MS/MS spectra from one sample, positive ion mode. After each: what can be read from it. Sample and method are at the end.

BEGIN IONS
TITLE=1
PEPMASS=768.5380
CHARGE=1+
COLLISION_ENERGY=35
102.092 49 C5H12NO+
302.187 41 C17H24N3O2+
376.261 999 C21H34N3O3+
393.288 46 C21H37N4O3+
768.541 41 C42H70N7O6+ (precursor)
END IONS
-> [2M+NH4]+ of C21H33N3O3; best candidate, uncertain: CC(C)(C)C(=O)Nc1cc(NC(=O)C(C)(C)C)cc(NC(=O)C(C)(C)C)c1. Class: Benzene and substituted derivatives. This ion alone may not settle the call. tR 1.2 min.

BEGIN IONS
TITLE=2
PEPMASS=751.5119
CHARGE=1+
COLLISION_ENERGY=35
292.203 41 C16H26N3O2+
302.187 73 C17H24N3O2+
376.261 999 C21H34N3O3+
END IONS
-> Tentative composition C42H67N6O6+. Class: Benzene and substituted derivatives. tR 1.2 min.

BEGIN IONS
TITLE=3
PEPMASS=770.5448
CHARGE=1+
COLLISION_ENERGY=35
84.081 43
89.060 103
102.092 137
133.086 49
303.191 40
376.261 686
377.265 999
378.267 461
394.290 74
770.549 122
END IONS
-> No confident formula. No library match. tR 1.2 min.

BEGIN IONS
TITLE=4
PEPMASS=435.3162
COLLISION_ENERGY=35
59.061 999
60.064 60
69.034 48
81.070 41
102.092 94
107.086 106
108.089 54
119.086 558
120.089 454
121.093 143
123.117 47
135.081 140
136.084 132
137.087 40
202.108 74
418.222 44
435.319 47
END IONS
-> No confident formula. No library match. The spectrum may be mixed. tR 1.2 min.

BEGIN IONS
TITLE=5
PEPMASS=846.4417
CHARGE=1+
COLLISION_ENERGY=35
107.086 78 C8H11+
119.086 999 C9H11+
135.081 302 C9H11O+
199.072 63
281.140 74 C15H21O5+
415.213 571 C24H31O6+
549.490 98
550.494 86
END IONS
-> Tentative composition C48H64NO12+. This ion alone may not settle the call. tR 1.2 min.

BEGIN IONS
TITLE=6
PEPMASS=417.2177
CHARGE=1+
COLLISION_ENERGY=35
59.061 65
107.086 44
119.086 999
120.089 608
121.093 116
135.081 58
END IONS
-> Candidate ion formulas, none certain: C26H29N2O3+ 0.68. Top candidate: [M+H]+ of C26H28N2O3. Under C26H29N2O3+: assigned ions: 135.081 C9H11O+, 119.086 C9H11+, 107.086 C8H11+, 59.061 C2H7N2+. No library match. tR 1.2 min.

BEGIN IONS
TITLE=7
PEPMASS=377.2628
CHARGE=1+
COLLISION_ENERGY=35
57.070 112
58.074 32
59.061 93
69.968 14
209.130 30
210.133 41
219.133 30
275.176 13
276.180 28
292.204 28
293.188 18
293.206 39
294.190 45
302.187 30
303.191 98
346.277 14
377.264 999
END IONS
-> Composition C21H34N3O3+; not identified further. What was isolated is the M+1 isotope of that ion. tR 1.2 min.

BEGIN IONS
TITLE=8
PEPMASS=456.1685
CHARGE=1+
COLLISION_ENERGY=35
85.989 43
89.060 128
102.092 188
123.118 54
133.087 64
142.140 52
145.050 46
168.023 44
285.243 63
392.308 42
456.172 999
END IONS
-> No confident formula. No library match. tR 1.2 min.

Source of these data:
Species: Vibrio cholerae
MS platform: Thermo Fusion Orbitrap
Study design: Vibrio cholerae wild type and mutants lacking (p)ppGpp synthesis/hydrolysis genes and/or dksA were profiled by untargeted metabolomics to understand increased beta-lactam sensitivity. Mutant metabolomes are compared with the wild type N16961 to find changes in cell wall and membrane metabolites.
Material: bacterial cells
Method: hilic pos
Strain: N16961 background
Sample metadata: factor: mutanat; sample source: Bacterial origin
Data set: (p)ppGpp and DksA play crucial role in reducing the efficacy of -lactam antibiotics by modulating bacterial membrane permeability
